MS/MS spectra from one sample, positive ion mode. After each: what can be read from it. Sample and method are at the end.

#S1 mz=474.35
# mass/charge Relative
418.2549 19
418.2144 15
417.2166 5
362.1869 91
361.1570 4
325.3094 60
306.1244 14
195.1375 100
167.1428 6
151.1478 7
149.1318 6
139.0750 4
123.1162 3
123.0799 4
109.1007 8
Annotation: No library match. No formula scored well. By mass alone: 167.1428 C11H19O+, 151.1478 C11H19+, 149.1318 C11H17+, 109.1007 C8H13+. Observed at 1833 s.

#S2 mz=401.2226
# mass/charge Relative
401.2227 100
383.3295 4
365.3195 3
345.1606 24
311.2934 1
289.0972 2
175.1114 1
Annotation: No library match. No formula scored well. Observed at 1838 s.

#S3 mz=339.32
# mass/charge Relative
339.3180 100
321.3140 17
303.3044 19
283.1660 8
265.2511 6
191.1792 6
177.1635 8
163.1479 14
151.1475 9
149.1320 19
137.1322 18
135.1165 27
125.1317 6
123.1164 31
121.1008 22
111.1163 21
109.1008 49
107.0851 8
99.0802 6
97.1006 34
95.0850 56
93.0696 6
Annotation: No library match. No formula scored well. By mass alone: 137.1322 C10H17+, 135.1165 C10H15+, 125.1317 C9H17+, 123.1164 C9H15+, 121.1008 C9H13+, 111.1163 C8H15+, 109.1008 C8H13+, 107.0851 C8H11+, 99.0802 C6H11O+, 97.1006 C7H13+, 95.0850 C7H11+, 93.0696 C7H9+. Observed at 1842 s.

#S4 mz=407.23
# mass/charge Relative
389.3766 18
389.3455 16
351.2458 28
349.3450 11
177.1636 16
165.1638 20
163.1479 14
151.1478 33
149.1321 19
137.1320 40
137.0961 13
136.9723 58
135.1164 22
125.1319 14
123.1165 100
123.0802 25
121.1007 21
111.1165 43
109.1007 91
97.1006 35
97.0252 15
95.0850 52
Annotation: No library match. No formula scored well. By mass alone: 165.1638 C12H21+, 163.1479 C12H19+, 151.1478 C11H19+, 149.1321 C11H17+, 137.1320 C10H17+, 137.0961 C9H13O+, 135.1164 C10H15+, 125.1319 C9H17+, 123.1165 C9H15+, 123.0802 C8H11O+, 121.1007 C9H13+, 111.1165 C8H15+, 109.1007 C8H13+, 97.1006 C7H13+, 95.0850 C7H11+. Observed at 1862 s.

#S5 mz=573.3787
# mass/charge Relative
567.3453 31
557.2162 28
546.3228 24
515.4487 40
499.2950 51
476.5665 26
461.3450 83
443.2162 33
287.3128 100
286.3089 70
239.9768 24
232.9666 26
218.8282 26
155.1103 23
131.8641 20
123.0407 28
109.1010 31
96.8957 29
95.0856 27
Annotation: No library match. No formula scored well. By mass alone: 109.1010 C8H13+, 95.0856 C7H11+. Observed at 1867 s.

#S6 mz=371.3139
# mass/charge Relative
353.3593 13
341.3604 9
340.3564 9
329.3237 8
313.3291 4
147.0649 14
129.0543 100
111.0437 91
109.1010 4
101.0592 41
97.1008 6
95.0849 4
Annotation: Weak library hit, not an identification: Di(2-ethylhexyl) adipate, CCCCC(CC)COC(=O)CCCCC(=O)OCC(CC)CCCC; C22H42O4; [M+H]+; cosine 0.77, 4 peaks. No formula scored well. By mass alone: 147.0649 C6H11O4+, 129.0543 C6H9O3+, 111.0437 C6H7O2+, 101.0592 C5H9O2+, 97.1008 C7H13+. Observed at 1873 s.

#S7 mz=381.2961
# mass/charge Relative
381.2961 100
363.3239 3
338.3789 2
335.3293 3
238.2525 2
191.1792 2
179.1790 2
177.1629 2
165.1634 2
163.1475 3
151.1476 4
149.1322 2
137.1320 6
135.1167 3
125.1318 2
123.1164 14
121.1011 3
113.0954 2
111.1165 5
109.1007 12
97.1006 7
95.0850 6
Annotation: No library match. No formula scored well. By mass alone: 165.1634 C12H21+, 163.1475 C12H19+, 151.1476 C11H19+, 149.1322 C11H17+, 137.1320 C10H17+, 135.1167 C10H15+, 125.1318 C9H17+, 123.1164 C9H15+, 121.1011 C9H13+, 111.1165 C8H15+, 109.1007 C8H13+, 97.1006 C7H13+, 95.0850 C7H11+. Observed at 1875 s.

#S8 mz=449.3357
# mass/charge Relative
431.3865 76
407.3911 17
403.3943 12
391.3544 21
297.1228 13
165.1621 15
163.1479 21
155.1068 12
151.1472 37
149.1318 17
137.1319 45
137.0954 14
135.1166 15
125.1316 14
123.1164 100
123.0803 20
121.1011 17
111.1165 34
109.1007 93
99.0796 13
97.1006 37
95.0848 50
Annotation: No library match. No formula scored well. By mass alone: 163.1479 C12H19+, 155.1068 C9H15O2+, 151.1472 C11H19+, 149.1318 C11H17+, 137.1319 C10H17+, 135.1166 C10H15+, 125.1316 C9H17+, 123.1164 C9H15+, 123.0803 C8H11O+, 121.1011 C9H13+, 111.1165 C8H15+, 109.1007 C8H13+, 97.1006 C7H13+, 95.0848 C7H11+. Observed at 1877 s.

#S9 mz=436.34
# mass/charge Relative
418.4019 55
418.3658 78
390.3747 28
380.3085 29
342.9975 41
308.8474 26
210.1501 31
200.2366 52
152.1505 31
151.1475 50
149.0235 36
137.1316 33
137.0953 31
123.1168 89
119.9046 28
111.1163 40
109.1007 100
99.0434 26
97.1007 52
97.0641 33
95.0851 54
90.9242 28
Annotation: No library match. No formula scored well. By mass alone: 151.1475 C11H19+, 137.1316 C10H17+, 123.1168 C9H15+, 111.1163 C8H15+, 109.1007 C8H13+, 97.1007 C7H13+, 95.0851 C7H11+. Observed at 1901 s.

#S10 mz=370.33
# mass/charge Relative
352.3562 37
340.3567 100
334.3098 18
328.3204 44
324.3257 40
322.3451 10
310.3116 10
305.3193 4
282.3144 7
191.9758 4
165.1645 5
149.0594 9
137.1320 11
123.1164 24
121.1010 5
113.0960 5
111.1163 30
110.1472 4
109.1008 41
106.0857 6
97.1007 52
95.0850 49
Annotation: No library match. No formula scored well. By mass alone: 137.1320 C10H17+, 123.1164 C9H15+, 121.1010 C9H13+, 113.0960 C7H13O+, 111.1163 C8H15+, 109.1008 C8H13+, 106.0857 C4H12NO2+, 97.1007 C7H13+, 95.0850 C7H11+. Observed at 1903 s.

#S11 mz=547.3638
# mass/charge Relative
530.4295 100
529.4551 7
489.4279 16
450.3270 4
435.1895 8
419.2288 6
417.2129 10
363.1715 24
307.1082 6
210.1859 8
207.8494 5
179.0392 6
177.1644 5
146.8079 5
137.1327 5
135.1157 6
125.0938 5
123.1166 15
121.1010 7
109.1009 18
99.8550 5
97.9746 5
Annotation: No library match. No formula scored well. By mass alone: 135.1157 C10H15+, 123.1166 C9H15+, 121.1010 C9H13+, 109.1009 C8H13+. Observed at 1934 s.

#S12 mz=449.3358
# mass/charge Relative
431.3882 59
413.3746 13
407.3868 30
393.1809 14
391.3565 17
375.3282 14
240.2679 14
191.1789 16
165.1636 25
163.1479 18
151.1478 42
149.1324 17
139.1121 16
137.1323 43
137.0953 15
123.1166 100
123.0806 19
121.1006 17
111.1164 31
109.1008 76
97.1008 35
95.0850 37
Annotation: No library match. No formula scored well. By mass alone: 165.1636 C12H21+, 163.1479 C12H19+, 151.1478 C11H19+, 149.1324 C11H17+, 137.1323 C10H17+, 123.1166 C9H15+, 123.0806 C8H11O+, 121.1006 C9H13+, 111.1164 C8H15+, 109.1008 C8H13+, 97.1008 C7H13+, 95.0850 C7H11+. Observed at 1936 s.

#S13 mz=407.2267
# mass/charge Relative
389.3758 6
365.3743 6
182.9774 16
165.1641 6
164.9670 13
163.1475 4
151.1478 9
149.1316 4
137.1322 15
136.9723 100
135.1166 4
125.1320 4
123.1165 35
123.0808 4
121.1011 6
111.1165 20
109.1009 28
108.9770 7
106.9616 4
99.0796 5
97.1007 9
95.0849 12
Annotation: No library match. No formula scored well. By mass alone: 151.1478 C11H19+, 137.1322 C10H17+, 123.1165 C9H15+, 121.1011 C9H13+, 111.1165 C8H15+, 109.1009 C8H13+, 97.1007 C7H13+, 95.0849 C7H11+. Observed at 1957 s.

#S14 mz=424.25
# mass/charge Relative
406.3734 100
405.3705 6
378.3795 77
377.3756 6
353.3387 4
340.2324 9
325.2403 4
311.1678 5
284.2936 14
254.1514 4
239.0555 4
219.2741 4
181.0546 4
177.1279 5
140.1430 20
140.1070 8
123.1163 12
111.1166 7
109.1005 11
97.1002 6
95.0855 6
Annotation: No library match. No formula scored well. By mass alone: 140.1430 C9H18N+, 140.1070 C8H14NO+, 123.1163 C9H15+, 111.1166 C8H15+, 109.1005 C8H13+, 97.1002 C7H13+, 95.0855 C7H11+. Observed at 1959 s.

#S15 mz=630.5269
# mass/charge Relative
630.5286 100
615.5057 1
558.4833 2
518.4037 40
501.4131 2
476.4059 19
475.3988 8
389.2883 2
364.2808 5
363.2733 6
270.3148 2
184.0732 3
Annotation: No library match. No formula scored well. Observed at 1962 s.

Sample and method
Source: Homo sapiens
Acquired on: LTQ Orbitrap Velos
Preparation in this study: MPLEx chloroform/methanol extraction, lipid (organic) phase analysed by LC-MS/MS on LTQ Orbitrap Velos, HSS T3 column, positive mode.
This injection: material: primary human microvascular endothelial cells; extract: MPLEx chloroform phase (lipids); method: lipidomics, positive mode, HSS T3 column, LTQ Orbitrap Velos; time: 12 h; treatment: icMERS-CoV infection
Project: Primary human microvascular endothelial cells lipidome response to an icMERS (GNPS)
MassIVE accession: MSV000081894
